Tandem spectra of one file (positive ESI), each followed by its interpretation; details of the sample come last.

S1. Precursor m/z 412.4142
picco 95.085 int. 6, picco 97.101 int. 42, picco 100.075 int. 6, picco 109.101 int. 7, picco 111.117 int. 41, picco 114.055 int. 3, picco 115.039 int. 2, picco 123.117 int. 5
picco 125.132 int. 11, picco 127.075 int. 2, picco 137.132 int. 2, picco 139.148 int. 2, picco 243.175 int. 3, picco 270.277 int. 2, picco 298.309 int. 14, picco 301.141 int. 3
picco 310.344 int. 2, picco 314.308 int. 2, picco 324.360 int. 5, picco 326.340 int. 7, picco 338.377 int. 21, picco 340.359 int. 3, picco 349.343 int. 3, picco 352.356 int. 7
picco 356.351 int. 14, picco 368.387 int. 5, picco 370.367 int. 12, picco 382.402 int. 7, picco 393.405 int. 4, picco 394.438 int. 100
Precursor loses C3H6 to 370.367, C4H8 to 356.351. Fragments with one fitting formula: 125.132 C9H17+, 123.117 C9H15+, 111.117 C8H15+, 109.101 C8H13+, 97.101 C7H13+, 95.085 C7H11+. Retention time: 48.1 min.

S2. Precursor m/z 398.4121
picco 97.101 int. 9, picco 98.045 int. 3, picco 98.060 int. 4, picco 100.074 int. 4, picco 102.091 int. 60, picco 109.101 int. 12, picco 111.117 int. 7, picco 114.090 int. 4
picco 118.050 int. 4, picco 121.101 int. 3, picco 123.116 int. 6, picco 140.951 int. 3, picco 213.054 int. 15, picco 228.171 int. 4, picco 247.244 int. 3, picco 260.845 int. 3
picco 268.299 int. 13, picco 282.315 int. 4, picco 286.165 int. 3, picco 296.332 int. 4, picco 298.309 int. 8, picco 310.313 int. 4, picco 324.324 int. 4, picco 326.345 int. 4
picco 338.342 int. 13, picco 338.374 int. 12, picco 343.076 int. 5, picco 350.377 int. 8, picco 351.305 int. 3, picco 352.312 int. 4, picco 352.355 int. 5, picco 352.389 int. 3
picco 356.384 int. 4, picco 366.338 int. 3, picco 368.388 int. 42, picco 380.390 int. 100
Fragments with one fitting formula: 123.116 C9H15+, 111.117 C8H15+, 109.101 C8H13+, 97.101 C7H13+. Retention time: 47.2 min.

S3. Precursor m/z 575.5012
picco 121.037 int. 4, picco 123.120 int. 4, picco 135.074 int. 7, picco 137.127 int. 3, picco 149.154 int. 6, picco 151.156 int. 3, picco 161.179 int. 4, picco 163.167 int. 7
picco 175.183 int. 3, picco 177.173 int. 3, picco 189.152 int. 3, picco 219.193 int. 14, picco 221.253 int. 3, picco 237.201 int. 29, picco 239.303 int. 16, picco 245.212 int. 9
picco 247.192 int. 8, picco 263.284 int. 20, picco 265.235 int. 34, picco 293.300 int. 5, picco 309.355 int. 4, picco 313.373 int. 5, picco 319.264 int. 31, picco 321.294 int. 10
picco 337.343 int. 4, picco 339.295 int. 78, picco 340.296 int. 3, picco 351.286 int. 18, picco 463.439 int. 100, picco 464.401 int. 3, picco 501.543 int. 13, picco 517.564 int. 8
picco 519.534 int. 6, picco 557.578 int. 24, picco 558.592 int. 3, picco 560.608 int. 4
Tentative composition C37H67O4+. Retention time: 47.7 min.

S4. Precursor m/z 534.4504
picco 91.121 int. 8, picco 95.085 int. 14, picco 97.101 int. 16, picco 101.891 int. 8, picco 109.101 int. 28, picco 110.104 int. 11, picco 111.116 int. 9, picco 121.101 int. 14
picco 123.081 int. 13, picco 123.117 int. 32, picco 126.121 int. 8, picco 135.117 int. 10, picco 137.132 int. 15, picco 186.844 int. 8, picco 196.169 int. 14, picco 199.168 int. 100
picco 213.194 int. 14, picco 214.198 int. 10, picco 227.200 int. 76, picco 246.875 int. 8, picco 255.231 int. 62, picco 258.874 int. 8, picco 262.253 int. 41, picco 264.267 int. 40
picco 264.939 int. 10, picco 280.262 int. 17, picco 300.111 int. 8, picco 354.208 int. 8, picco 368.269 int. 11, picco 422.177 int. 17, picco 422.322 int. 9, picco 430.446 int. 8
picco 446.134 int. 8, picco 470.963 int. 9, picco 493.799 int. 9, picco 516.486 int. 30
Tentative composition C33H60NO4+. (p = 0.58). Retention time: 47.7 min.
Peak formulas, by exact mass: 95.085: C7H11+ | 97.101: C7H13+ | 109.101: C8H13+ | 111.116: C8H15+ | 121.101: C9H13+ | 123.081: C8H11O+ | 123.117: C9H15+ | 135.117: C10H15+ | 137.132: C10H17+ | 196.169: C12H22NO+ | 199.168: C12H23O2+ | 227.200: C14H27O2+ | 255.231: C16H31O2+ | 262.253: C18H32N+ | 264.267: C18H34N+ | 280.262: C18H34NO+ | 422.322: C25H44NO4+

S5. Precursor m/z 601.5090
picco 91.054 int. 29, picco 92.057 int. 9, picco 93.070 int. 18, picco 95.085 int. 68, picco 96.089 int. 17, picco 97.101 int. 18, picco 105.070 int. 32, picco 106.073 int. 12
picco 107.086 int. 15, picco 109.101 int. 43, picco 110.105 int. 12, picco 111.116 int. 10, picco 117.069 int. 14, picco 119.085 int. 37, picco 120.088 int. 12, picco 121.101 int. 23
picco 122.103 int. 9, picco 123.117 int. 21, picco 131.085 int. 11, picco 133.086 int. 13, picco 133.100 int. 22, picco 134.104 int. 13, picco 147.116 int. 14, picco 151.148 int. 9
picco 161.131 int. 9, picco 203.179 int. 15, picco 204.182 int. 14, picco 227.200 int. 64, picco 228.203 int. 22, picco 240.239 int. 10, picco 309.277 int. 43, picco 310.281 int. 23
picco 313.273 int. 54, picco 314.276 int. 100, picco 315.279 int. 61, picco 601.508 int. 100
Fragments with one fitting formula: 151.148 C11H19+, 131.085 C10H11+, 123.117 C9H15+, 121.101 C9H13+, 119.085 C9H11+, 117.069 C9H9+, 111.116 C8H15+, 109.101 C8H13+, 107.086 C8H11+, 105.070 C8H9+, 97.101 C7H13+, 95.085 C7H11+, 93.070 C7H9+, 91.054 C7H7+. Possible markers: 91.054 (benzyl or tropylium). Retention time: 47.7 min.

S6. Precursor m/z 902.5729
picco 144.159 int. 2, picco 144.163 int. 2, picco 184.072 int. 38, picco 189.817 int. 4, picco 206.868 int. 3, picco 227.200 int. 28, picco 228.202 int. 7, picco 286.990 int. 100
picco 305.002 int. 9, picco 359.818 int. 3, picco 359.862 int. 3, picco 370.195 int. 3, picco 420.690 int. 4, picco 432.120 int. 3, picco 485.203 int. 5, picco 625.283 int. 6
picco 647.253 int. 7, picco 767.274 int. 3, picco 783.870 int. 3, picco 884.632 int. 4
Tentative composition C47H85NO13P+. This ion alone may not settle the call. (p = 0.90). Retention time: 47.9 min.
Peak formulas, by exact mass: 184.072: C5H15NO4P+ | 227.200: C14H27O2+

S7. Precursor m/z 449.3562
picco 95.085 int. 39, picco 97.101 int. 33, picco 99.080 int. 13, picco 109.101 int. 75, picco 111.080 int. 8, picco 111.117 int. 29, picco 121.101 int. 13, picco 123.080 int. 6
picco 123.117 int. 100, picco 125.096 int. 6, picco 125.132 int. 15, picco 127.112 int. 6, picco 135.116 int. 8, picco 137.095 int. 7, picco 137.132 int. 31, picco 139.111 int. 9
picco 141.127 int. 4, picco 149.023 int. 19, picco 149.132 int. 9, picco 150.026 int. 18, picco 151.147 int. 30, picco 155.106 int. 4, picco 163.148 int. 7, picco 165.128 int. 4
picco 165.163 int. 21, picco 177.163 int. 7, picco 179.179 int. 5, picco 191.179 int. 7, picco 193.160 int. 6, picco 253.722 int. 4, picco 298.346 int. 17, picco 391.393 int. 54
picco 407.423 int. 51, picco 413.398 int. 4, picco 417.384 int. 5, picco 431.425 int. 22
Fragments with one fitting formula: 163.148 C12H19+, 137.132 C10H17+, 135.116 C10H15+, 125.132 C9H17+, 123.117 C9H15+, 111.117 C8H15+, 109.101 C8H13+, 97.101 C7H13+, 95.085 C7H11+. Retention time: 47.8 min.

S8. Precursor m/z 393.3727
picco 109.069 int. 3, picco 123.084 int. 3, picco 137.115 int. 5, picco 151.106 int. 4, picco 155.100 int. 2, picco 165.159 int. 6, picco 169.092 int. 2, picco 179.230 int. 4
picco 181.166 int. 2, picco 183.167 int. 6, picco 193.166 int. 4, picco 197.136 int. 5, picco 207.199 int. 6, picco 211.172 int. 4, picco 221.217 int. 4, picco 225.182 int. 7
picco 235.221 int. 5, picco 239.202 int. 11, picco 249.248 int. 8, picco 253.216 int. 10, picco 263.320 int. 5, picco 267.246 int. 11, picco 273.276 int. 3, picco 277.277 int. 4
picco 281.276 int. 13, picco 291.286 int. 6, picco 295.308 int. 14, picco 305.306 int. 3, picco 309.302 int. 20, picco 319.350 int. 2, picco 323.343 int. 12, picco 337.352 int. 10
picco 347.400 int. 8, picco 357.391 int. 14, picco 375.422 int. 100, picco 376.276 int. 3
Tentative composition C26H49O2+. This scan alone may not settle the call. Much of the strong signal is not assigned to this ion. Retention time: 47.5 min.

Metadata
Sample origin: Homo sapiens
Acquired on: LTQ Orbitrap Velos
This injection: time: 24 h; method: lipidomics LC-MS/MS, HSST3 column, positive mode; treatment: icMERS-CoV infection; material: primary lung fibroblasts
Data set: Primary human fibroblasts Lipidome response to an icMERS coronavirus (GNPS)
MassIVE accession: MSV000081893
